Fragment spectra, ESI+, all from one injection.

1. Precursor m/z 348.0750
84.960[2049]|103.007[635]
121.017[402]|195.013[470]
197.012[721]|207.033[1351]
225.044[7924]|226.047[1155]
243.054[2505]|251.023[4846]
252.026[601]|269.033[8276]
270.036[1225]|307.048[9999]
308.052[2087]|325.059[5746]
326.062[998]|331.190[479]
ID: Likely metal adduct ion. (p = 0.64). Retention 9.0 min.

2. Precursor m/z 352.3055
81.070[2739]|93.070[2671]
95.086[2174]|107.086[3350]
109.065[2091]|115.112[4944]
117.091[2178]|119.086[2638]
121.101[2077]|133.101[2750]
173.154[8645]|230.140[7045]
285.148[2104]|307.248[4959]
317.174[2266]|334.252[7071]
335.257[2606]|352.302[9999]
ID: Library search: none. No confident formula. Low-mass fragments fit 133.101 C10H13+, 121.101 C9H13+, 119.086 C9H11+, 107.086 C8H11+, 95.086 C7H11+, 93.070 C7H9+, 81.070 C6H9+. Retention 9.0 min.

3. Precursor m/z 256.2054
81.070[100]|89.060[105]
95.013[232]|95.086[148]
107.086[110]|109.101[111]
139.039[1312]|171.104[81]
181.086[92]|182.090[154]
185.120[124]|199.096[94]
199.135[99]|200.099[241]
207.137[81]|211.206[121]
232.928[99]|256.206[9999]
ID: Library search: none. No confident formula. Low-mass fragments fit 109.101 C8H13+, 107.086 C8H11+, 95.086 C7H11+, 81.070 C6H9+. Retention 9.0 min.

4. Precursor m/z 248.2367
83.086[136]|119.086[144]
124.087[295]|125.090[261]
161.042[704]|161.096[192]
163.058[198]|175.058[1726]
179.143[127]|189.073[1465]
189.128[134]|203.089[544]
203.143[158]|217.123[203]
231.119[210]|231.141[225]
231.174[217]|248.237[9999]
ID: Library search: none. No confident formula. Low-mass fragments fit 119.086 C9H11+, 83.086 C6H11+. Retention 9.0 min.

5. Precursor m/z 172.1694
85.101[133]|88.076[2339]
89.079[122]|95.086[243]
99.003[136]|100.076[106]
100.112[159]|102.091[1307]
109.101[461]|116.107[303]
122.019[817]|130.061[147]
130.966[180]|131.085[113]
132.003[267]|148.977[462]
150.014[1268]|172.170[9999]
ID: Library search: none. No confident formula. Low-mass fragments fit 100.112 C6H14N+, 88.076 C4H10NO+, 85.101 C6H13+. Retention 9.0 min.

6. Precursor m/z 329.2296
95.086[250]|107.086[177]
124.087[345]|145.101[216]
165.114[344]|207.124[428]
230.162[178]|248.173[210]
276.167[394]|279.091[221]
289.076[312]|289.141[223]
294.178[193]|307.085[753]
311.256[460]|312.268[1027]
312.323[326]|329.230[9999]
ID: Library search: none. No confident formula. Low-mass fragments fit 145.101 C11H13+, 107.086 C8H11+, 95.086 C7H11+. Retention 9.1 min.

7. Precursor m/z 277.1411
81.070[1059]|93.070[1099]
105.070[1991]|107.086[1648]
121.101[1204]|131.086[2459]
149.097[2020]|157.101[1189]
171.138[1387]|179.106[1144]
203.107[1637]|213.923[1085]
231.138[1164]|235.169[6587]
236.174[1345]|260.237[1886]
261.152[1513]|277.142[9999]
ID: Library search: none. No confident formula. Low-mass fragments fit 157.101 C12H13+, 121.101 C9H13+, 107.086 C8H11+, 105.070 C8H9+, 93.070 C7H9+, 81.070 C6H9+. Retention 9.1 min.

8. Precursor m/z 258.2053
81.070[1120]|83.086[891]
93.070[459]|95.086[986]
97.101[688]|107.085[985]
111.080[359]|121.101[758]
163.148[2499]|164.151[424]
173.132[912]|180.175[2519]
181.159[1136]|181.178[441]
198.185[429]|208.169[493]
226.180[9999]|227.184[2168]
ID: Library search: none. No confident formula. Low-mass fragments fit 97.101 C7H13+, 95.086 C7H11+, 83.086 C6H11+, 81.070 C6H9+. Retention 9.1 min.

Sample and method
Source given for the study: environmental samples
Instrument: Q Exactive
Preparation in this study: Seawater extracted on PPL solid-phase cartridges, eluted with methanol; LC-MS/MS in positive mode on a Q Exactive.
Run details: material: seawater dissolved organic matter; method: positive mode; extract: PPL solid-phase extraction
Project: Marine DOM Hawaii K-Bay Survey
Accession: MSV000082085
